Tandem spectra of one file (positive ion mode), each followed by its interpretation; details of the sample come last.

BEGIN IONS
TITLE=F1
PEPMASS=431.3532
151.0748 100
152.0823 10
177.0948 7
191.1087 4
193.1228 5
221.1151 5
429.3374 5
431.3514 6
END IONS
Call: Ion C28H47O3+, likely [M+H]+ of C28H46O3; structure open. Likely class: Prenol lipids. Elutes at 7.4 min.
Structure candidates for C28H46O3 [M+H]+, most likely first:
Cc1c(O)cc2c(c1C)OC(C)(CCCC(C)CCCC(C)CCCC(C)C=O)CC2 (in silico) (0.08)
Cc1c(O)cc2c(c1C)OC(C)(CCCC(C)CCCC(C)CCCC(C)C)CC2=O (0.04)
Cc1c(O)cc2c(c1C)OC(C)(CCCC(C)CCCC(C)CCC1OC1(C)C)CC2 (in silico) (0.03)
none of these (0.85)
Assigned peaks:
431.3514: precursor
193.1228: C12H17O2+
152.0823: C9H12O2+•
151.0748: C9H11O2+

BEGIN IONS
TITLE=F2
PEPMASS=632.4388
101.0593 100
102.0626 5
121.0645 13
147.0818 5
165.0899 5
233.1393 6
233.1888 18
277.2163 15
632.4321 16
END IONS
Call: [M+NH4]+ of C33H58O10; a weak lead is CCCCCCCCc1ccc(OCCOCCOCCOCCOCCOCCOCCOCCC(=O)OCC)cc1 or something close to it. Elutes at 7.4 min.
Structure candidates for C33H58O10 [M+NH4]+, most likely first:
CCC(=O)OCCOCCOCCOCCOCCOCCOCCOCCOc1ccc(C(C)(C)CC(C)(C)C)cc1 (in silico) (0.08)
CCCCCCCCc1ccc(OCCOCCOCCOCCOCCOCCOCCOCCC(=O)OCC)cc1 (0.03)
none of these (0.89)
Assigned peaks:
632.4321: precursor
277.2163: C18H29O2+
233.1888: C16H25O+
165.0899: C10H13O2+
121.0645: C8H9O+
101.0593: C5H9O2+

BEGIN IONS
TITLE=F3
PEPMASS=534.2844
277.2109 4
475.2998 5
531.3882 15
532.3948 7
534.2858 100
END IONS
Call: Tentative composition C27H45NNaO6S+. A better scan would help confirm this. Elutes at 7.4 min.

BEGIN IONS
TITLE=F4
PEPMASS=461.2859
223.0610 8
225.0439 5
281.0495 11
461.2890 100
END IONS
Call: Likely siloxane background ion. A better scan would help confirm this. Elutes at 7.6 min.

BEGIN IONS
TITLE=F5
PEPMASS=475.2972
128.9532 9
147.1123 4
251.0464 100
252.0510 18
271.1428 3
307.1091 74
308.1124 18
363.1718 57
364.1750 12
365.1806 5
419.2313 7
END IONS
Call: Ion C28H44O4P+, likely [M+H]+ of C28H43O4P; structure open. Likely class: Organic phosphoric acids and derivatives. Elutes at 7.8 min.
Structure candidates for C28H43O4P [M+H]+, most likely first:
bis(2,4-ditert-butylphenyl) hydrogen phosphate, CC(C)(C)c1ccc(OP(=O)(O)Oc2ccc(C(C)(C)C)cc2C(C)(C)C)c(C(C)(C)C)c1 (0.30)
bis(2,6-ditert-butylphenyl) hydrogen phosphate, CC(C)(C)c1cccc(C(C)(C)C)c1OP(=O)(O)Oc1c(C(C)(C)C)cccc1C(C)(C)C (0.07)
CC(C)(C)CC(C)(C)c1ccc(OP(=O)(O)Oc2ccc(C(C)(C)CC(C)(C)C)cc2)cc1 (0.04)
bis(3,5-ditert-butylphenyl) hydrogen phosphate, CC(C)(C)c1cc(OP(=O)(O)Oc2cc(C(C)(C)C)cc(C(C)(C)C)c2)cc(C(C)(C)C)c1 (0.03)
none of these (0.56)
Assigned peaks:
363.1718: C20H28O4P+
307.1091: C16H20O4P+
251.0464: C12H12O4P+

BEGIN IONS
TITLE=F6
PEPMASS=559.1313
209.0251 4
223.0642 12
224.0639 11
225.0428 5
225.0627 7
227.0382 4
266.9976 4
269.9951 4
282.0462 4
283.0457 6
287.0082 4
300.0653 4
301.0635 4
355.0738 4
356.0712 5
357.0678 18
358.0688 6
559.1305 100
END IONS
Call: Likely siloxane background ion. A better scan would help confirm this. Elutes at 8.2 min.

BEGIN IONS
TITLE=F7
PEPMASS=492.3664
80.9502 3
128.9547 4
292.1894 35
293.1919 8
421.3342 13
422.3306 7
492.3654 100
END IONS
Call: Ion formula C27H51NNaO5+; adduct and structure open. This ion alone may not settle the call. Elutes at 8.5 min.

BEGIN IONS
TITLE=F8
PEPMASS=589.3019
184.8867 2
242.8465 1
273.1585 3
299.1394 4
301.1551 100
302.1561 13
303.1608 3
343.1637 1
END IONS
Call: [M+H]+ of C33H40N4O6; a weak lead is CCC1=C(C)C(=O)NC1=Cc1[nH]c(Cc2[nH]c(CC3=NC(=O)C(C)=C3CC)c(CCC(=O)O)c2C)c(C)c1CCC(=O)O or something close to it. Likely class: Tetrapyrroles and derivatives. Elutes at 8.9 min.
Structure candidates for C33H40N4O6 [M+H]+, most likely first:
CCC1=C(C)C(=Cc2[nH]c(Cc3[nH]c(C=C4NC(=O)C(CC)=C4C)c(C)c3CCC(=O)O)c(CCC(=O)O)c2C)NC1=O (0.25)
CCC1=C(C)C(=Cc2[nH]c(Cc3[nH]c(C=C4NC(=O)C(C)=C4CC)c(C)c3CCC(=O)O)c(CCC(=O)O)c2C)NC1=O (0.20)
CCC1=C(C)C(=O)N=C1Cc1[nH]c(Cc2[nH]c(CC3=NC(=O)C(C)=C3CC)c(C)c2CCC(=O)O)c(CCC(=O)O)c1C (0.06)
CCC1=C(C)C(=O)NC1=Cc1[nH]c(Cc2[nH]c(CC3=NC(=O)C(C)=C3CC)c(CCC(=O)O)c2C)c(C)c1CCC(=O)O (0.04)
none of these (0.45)
Assigned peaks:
301.1551: C17H21N2O3+

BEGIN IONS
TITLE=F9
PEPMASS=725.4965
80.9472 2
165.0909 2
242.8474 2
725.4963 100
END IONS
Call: Tentative composition C39H74KO9+. This ion alone may not settle the call. Elutes at 9.3 min.

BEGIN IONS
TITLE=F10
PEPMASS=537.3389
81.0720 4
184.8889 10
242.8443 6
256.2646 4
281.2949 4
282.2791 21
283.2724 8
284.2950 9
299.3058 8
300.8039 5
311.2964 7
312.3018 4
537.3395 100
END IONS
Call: Tentative composition C28H50NaO8+. This ion alone may not settle the call. Elutes at 9.3 min.

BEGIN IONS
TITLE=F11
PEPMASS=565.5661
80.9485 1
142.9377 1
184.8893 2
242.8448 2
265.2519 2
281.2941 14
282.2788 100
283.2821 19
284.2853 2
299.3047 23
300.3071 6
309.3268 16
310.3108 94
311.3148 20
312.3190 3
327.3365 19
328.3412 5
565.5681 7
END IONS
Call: [M+H]+ of C36H72N2O2; probably N-[2-(hexadecanoylamino)ethyl]octadecanamide, CCCCCCCCCCCCCCCCCC(=O)NCCNC(=O)CCCCCCCCCCCCCCC or a near isomer. Elutes at 9.5 min.
Structure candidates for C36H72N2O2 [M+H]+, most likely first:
N-[2-(hexadecanoylamino)ethyl]octadecanamide, CCCCCCCCCCCCCCCCCC(=O)NCCNC(=O)CCCCCCCCCCCCCCC (0.73)
none of these (0.27)
Assigned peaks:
565.5681: precursor
327.3365: C20H43N2O+
310.3108: C20H40NO+
309.3268: C20H41N2+
299.3047: C18H39N2O+
282.2788: C18H36NO+
281.2941: C18H37N2+

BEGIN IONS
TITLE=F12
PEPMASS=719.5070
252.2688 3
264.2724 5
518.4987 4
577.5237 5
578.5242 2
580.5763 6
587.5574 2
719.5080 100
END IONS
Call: Ion formula C40H72NaO9+; adduct and structure open. This ion alone may not settle the call. Elutes at 9.5 min.

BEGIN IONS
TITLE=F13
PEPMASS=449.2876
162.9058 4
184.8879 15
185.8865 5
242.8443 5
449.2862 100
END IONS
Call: Ion formula C24H42NaO6+; adduct and structure open. This ion alone may not settle the call. Elutes at 9.8 min.

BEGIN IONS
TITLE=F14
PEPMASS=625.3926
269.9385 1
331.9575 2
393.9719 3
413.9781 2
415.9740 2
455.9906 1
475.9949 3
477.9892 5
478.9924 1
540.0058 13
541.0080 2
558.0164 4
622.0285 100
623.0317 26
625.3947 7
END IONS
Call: Tentative composition C32H58NaO10+. This ion alone may not settle the call. Some main peaks are unassigned, so the spectrum may be mixed. Elutes at 9.8 min.

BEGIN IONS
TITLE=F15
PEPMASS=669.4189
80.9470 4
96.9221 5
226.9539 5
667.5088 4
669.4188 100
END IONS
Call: Tentative composition C34H62NaO11+. This ion alone may not settle the call. Elutes at 9.8 min.

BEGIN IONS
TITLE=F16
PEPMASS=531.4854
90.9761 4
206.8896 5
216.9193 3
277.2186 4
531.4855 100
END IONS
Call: Ion formula C32H64N2NaO2+; adduct and structure open. This ion alone may not settle the call. Elutes at 10.5 min.

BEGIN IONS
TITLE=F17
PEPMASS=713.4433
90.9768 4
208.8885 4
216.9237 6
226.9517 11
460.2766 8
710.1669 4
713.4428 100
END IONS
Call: Tentative composition C37H62N4NaO8+. A better scan would help confirm this. Elutes at 11.0 min.

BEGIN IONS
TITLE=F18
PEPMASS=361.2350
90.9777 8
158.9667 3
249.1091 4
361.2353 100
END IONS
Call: Tentative composition C20H34NaO4+. A better scan would help confirm this. Elutes at 11.1 min.

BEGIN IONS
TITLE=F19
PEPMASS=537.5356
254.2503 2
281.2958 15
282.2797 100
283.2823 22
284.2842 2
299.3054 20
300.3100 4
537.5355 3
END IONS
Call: [M+H]+ of C34H68N2O2; a weak lead is N-[2-(hexadecanoylamino)ethyl]hexadecanamide, CCCCCCCCCCCCCCCC(=O)NCCNC(=O)CCCCCCCCCCCCCCC or something close to it. Elutes at 11.3 min.
Structure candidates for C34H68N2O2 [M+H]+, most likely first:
N-[2-(hexadecanoylamino)ethyl]hexadecanamide, CCCCCCCCCCCCCCCC(=O)NCCNC(=O)CCCCCCCCCCCCCCC (0.68)
none of these (0.32)
Assigned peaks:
537.5355: precursor
299.3054: C18H39N2O+
282.2797: C18H36NO+
281.2958: C18H37N2+

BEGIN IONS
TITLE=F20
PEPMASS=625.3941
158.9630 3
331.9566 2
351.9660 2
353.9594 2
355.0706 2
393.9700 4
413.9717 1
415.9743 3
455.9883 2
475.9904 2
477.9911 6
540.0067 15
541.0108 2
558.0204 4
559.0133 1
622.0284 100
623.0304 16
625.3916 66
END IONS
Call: Ion formula C32H58NaO10+; adduct and structure open. This ion alone may not settle the call. Some main peaks are unassigned, so the spectrum may be mixed. Elutes at 11.5 min.

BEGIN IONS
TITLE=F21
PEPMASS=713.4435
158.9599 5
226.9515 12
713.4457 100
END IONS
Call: Tentative composition C36H66NaO12+. This ion alone may not settle the call. Elutes at 11.5 min.

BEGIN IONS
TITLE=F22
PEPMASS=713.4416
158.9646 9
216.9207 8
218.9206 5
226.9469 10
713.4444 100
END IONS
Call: Tentative composition C36H66NaO12+. This ion alone may not settle the call. Elutes at 11.6 min.

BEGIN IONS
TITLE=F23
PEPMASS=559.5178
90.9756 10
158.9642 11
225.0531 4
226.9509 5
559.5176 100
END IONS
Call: Likely inorganic or metal-containing ion. Elutes at 11.8 min.

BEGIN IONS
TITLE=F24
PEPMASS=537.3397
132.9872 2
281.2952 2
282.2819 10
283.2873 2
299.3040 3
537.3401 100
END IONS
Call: Tentative composition C30H49O8+. A better scan would help confirm this. Elutes at 11.8 min.

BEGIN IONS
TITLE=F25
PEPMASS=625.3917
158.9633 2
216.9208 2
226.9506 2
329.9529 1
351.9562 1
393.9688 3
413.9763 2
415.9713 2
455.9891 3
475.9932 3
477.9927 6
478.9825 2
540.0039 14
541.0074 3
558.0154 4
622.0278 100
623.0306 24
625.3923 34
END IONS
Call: Ion formula C32H58NaO10+; adduct and structure open. This ion alone may not settle the call. Some main peaks are unassigned, so the spectrum may be mixed. Elutes at 12.0 min.

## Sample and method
Organism: Homo sapiens
Instrument: maXis
Preparation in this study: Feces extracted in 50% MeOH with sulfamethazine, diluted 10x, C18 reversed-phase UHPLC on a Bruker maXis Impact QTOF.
Extract: 50% methanol
Treatment: with buffer
Material: feces
Clinical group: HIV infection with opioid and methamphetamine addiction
Method: C18 RP-UHPLC, Bruker maXis Impact
Study: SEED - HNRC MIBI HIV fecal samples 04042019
Tags: CMI, SEED, HIV, fecal, Human
Repository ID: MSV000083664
